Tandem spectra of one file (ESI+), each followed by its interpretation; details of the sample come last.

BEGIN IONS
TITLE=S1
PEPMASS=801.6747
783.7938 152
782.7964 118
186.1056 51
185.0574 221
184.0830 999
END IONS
Ion formula probably C46H92N2O6P+. What was isolated is the M+2 isotope of that ion. tR 22.7 min.

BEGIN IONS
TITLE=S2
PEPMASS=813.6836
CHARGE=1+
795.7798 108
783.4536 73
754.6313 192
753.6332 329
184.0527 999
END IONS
Lipid SM 42:2;O2 (C47H93N2O6P, [M+H]+); chains and positions are not fixed. This scan alone may not settle the call. tR 22.8 min.

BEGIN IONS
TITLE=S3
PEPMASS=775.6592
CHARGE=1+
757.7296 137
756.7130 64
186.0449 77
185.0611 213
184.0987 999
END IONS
Tentatively the lipid SM 39:1;O2 (C44H89N2O6P, [M+H]+). What was isolated is the M+2 isotope of that ion. tR 22.8 min.

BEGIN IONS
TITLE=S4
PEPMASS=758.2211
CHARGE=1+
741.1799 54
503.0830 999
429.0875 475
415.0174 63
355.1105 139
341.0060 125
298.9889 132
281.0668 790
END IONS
Reads as siloxane background ion. tR 22.9 min.

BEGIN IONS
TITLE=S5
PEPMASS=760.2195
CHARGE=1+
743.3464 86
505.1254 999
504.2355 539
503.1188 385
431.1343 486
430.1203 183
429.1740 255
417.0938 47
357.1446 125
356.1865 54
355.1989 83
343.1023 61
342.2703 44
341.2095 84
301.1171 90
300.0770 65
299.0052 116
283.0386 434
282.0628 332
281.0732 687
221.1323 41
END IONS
Reads as siloxane background ion. This scan alone may not settle the call. tR 23.0 min.

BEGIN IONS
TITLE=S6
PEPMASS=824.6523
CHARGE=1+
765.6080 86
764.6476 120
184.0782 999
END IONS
The ion is C48H91NO7P+. Much of the strong signal is not assigned to this ion. tR 23.1 min.

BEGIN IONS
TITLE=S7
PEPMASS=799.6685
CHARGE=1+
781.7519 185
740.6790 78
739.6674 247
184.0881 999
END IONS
C46H92N2O6P+; most likely C46H91N2O6P as [M+H]+. No structure assigned. This scan alone may not settle the call. tR 23.2 min.

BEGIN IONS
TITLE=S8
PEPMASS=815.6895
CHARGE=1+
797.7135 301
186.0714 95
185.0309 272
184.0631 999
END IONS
Ion formula probably C47H94N2O6P+. What was isolated is the M+2 isotope of that ion. tR 23.4 min.

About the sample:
Species: Homo sapiens
Mass spectrometer: LTQ Velos ETD
Method: LC-MS/MS lipidomics positive mode
Material: blood plasma
Clinical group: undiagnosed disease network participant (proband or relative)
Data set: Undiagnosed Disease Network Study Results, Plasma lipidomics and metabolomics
